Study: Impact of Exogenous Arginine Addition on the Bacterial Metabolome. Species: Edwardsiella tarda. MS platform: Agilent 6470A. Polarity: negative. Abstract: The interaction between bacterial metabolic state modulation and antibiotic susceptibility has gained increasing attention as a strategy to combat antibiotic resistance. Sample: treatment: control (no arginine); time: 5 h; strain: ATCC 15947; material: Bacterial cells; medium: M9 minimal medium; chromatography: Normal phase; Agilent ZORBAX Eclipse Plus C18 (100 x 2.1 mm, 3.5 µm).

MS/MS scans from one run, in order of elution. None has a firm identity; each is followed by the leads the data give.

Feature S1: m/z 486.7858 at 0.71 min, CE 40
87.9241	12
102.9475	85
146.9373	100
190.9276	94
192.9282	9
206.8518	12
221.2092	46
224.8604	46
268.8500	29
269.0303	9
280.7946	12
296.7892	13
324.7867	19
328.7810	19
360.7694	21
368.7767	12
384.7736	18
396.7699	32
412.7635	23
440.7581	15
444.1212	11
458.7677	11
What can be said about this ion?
Likely inorganic or metal-containing ion. The spectrum may be mixed.

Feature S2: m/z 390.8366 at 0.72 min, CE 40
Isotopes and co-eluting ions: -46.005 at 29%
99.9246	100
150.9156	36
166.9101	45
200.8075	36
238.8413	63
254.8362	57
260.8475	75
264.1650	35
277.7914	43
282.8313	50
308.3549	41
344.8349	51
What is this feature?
Likely inorganic or metal-containing ion.

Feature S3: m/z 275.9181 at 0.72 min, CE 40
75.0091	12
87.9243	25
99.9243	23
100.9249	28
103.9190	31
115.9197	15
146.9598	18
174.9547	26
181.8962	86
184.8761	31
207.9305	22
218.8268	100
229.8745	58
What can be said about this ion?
Likely inorganic or metal-containing ion. The spectrum may be mixed.

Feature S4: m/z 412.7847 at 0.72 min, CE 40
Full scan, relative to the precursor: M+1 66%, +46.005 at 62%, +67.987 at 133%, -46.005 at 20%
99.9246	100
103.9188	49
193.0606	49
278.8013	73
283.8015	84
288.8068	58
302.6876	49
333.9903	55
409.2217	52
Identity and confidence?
Likely inorganic or metal-containing ion.

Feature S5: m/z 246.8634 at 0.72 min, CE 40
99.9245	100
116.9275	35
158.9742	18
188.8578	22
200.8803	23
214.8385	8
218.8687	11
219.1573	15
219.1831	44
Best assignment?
Likely inorganic or metal-containing ion. The spectrum may be mixed.

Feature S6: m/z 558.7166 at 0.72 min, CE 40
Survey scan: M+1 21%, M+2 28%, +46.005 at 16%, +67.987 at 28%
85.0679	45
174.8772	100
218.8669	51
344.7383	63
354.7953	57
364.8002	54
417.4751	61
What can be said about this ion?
Likely inorganic or metal-containing ion.

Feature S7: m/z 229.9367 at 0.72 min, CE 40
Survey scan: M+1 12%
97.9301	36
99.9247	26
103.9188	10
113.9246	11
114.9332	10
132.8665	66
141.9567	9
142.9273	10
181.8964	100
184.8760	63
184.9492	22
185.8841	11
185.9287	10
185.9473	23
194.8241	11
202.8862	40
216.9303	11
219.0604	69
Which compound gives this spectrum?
Likely inorganic or metal-containing ion.

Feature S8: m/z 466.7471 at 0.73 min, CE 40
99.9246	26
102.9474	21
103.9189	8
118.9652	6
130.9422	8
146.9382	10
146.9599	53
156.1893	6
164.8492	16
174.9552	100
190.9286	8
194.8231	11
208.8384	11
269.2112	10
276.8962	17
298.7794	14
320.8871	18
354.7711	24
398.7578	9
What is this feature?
Likely inorganic or metal-containing ion. The spectrum may be mixed.

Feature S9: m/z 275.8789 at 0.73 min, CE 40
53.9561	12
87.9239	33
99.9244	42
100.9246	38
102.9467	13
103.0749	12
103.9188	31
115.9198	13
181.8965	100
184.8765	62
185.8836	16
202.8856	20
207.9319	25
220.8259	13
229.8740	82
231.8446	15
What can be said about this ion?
Likely inorganic or metal-containing ion. The spectrum may be mixed.

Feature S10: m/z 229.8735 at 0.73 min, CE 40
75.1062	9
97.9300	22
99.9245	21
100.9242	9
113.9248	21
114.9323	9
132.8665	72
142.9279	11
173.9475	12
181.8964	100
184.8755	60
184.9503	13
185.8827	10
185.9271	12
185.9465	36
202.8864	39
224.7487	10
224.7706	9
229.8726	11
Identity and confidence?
Likely inorganic or metal-containing ion. The spectrum may be mixed.

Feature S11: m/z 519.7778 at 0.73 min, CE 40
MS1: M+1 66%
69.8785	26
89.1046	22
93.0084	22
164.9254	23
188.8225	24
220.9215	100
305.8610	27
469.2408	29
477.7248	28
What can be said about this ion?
Likely inorganic or metal-containing ion.

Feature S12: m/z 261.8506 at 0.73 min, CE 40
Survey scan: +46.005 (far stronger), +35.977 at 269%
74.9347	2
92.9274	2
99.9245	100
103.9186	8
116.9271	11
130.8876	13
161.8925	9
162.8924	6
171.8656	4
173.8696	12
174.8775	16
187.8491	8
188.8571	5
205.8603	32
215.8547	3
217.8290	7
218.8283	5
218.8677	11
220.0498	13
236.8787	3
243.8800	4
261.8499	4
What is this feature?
Likely inorganic or metal-containing ion.

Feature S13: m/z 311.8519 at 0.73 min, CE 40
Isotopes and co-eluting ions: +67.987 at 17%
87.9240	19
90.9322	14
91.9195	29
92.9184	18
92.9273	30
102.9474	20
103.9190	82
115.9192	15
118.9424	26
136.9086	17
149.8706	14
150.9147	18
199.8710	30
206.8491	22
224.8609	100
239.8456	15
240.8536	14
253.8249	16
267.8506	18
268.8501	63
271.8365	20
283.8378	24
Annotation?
Likely inorganic or metal-containing ion.

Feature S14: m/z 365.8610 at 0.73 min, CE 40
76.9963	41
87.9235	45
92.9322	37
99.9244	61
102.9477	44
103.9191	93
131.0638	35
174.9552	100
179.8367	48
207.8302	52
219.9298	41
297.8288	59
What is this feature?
Likely inorganic or metal-containing ion. The spectrum may be mixed.

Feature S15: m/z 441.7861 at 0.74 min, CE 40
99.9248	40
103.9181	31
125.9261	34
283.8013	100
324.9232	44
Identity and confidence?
Likely inorganic or metal-containing ion. The spectrum may be mixed.

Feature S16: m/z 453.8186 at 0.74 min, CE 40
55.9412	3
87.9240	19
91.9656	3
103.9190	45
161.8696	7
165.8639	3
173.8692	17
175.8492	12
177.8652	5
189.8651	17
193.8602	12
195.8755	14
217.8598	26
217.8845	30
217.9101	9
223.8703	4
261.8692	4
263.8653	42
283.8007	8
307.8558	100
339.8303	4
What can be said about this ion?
Likely inorganic or metal-containing ion. The spectrum may be mixed.

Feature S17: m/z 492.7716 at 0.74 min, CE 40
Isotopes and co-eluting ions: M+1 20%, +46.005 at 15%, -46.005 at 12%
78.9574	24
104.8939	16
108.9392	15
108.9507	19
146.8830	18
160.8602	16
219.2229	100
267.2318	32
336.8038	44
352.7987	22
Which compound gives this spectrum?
Likely inorganic or metal-containing ion.

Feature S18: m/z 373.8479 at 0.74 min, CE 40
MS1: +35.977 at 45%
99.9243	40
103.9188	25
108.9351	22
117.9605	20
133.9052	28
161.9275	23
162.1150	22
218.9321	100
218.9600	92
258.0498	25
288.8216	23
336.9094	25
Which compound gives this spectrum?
Likely inorganic or metal-containing ion.

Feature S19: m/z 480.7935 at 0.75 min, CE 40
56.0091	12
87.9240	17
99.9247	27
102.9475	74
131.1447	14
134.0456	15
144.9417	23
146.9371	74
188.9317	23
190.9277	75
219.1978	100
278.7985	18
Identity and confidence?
Likely inorganic or metal-containing ion.

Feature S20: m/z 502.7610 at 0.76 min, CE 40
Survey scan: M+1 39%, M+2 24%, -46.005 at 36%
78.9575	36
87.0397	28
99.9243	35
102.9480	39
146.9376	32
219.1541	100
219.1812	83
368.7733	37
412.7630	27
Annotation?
Likely inorganic or metal-containing ion. A better scan would help confirm this.

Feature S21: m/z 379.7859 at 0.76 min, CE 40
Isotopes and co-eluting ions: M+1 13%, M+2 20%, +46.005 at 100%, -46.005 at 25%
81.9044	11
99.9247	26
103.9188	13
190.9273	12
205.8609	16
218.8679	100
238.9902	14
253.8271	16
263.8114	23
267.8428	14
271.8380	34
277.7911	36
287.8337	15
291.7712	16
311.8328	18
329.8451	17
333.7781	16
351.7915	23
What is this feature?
Likely inorganic or metal-containing ion.

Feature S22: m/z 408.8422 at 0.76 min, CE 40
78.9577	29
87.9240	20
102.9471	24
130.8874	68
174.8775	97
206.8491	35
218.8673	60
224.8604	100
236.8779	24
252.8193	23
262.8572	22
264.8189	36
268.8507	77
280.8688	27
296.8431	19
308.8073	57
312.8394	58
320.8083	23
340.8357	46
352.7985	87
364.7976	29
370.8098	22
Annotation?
Likely inorganic or metal-containing ion. The spectrum may be mixed.
